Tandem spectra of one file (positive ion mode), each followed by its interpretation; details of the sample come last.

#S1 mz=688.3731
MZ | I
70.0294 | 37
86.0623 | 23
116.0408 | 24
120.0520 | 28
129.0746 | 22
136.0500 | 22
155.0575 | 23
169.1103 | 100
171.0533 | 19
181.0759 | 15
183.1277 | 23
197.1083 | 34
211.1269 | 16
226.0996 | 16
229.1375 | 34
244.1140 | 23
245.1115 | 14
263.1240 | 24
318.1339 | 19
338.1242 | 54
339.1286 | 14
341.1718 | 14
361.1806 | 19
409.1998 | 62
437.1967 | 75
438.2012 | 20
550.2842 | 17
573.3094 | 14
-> Fragments with one fitting formula: 136.0500 C6H6N3O+. No formula scored well. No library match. Eluted at 3.4 min.

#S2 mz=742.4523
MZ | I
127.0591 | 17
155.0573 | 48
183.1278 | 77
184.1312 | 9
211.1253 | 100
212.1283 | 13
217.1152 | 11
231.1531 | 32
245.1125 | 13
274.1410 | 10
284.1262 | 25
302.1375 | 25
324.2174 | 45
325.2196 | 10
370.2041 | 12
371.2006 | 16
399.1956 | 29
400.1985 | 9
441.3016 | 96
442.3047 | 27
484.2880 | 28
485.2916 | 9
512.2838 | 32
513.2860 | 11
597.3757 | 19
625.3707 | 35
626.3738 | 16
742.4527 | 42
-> Tentative composition C38H60N7O8+. This spectrum alone may not be enough to confirm it. Eluted at 3.5 min.
Peak formulas, by exact mass: 245.1125 = C10H17N2O5+; 274.1410 = C12H16N7O+; 284.1262 = C13H14N7O+; 302.1375 = C15H18N4O3+•; 370.2041 = C11H28N7O7+; 371.2006 = C26H27O2+; 399.1956 = C27H27O3+; 484.2880 = C21H38N7O6+; 512.2838 = C22H38N7O7+; 597.3757 = C32H49N6O5+; 625.3707 = C33H49N6O6+; 742.4527 = precursor
Ranked candidates for C38H59N7O8 [M+H]+: CCC(C)C(NC(=O)C(NC(=O)C1CCCN1C(=O)C(Cc1ccccc1)NC(=O)C1CCCN1C(=O)CN)C(C)CC)C(=O)NC(C(=O)O)C(C)C (11%); CCC(C)C(NC(=O)C1CCCN1C(=O)C(Cc1ccccc1)NC(=O)C1CCCN1C(=O)CN)C(=O)NC(CC(C)C)C(=O)NC(C(=O)O)C(C)C (6%); something else (83%)

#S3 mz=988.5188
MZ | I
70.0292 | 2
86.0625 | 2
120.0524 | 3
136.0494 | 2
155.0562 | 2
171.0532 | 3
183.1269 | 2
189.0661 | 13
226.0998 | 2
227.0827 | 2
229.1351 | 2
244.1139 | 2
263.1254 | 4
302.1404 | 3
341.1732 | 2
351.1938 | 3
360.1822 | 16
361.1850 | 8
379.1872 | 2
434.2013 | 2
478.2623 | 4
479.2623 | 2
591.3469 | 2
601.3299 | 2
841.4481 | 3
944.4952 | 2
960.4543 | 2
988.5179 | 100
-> Fragments with one fitting formula: 70.0292 C3H4NO+. No formula scored well. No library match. Eluted at 3.5 min.

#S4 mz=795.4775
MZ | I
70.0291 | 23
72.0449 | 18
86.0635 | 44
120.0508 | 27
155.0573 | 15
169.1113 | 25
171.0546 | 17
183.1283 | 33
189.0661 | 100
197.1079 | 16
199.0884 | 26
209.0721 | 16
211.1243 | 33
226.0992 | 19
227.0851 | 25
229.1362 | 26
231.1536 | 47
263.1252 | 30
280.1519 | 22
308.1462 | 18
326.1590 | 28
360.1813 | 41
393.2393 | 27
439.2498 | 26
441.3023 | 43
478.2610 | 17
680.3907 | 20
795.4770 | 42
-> Fragments with one fitting formula: 72.0449 C3H6NO+, 70.0291 C3H4NO+. No formula scored well. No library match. Eluted at 3.6 min.

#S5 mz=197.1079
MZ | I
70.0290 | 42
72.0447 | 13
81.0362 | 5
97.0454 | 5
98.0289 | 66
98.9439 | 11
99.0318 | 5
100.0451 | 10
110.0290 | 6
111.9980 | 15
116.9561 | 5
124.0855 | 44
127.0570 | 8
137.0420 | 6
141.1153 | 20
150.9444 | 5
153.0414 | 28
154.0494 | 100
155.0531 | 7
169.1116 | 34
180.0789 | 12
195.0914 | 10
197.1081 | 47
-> Neutral losses: CO to 169.1116. No formula scored well. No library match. Eluted at 3.8 min.

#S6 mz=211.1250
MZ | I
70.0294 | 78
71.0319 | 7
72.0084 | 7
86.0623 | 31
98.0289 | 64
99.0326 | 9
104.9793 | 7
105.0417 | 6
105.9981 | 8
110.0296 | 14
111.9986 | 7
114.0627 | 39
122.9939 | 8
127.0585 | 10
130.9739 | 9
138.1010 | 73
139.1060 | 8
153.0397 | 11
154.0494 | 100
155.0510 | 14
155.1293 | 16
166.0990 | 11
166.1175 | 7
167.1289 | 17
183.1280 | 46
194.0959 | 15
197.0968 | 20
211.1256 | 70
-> No formula scored well. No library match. Eluted at 4.0 min.

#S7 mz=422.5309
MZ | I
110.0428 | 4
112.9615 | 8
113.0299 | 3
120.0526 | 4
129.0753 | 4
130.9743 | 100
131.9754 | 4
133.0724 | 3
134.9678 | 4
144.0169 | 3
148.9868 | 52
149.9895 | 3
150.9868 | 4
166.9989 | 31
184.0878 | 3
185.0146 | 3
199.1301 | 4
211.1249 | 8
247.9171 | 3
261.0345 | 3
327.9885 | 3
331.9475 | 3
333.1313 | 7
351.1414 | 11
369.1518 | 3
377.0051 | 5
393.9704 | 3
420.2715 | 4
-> Likely inorganic or metal-containing ion. Eluted at 4.2 min.

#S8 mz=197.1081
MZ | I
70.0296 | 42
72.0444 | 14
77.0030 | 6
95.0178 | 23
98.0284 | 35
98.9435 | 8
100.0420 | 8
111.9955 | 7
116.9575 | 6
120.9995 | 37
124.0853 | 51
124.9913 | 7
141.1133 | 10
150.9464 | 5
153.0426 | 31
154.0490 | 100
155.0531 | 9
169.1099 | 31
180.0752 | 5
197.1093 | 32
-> No formula scored well. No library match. Eluted at 4.6 min.

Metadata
Species named by the depositors: Skin microbe isolates
Instrument: impact HD
Preparation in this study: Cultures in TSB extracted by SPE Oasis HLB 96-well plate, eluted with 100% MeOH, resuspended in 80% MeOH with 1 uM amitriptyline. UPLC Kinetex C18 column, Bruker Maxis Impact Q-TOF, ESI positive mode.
Sample metadata: material: culture extract of skin isolate; extract: SPE HLB, 100% MeOH elution; setting: human skin isolate; medium: TSB
Study: Human Skin Microbiome Isolates
Tags: Microorganisms, Human skin, Skin isolates, Skin microbiome
Accession: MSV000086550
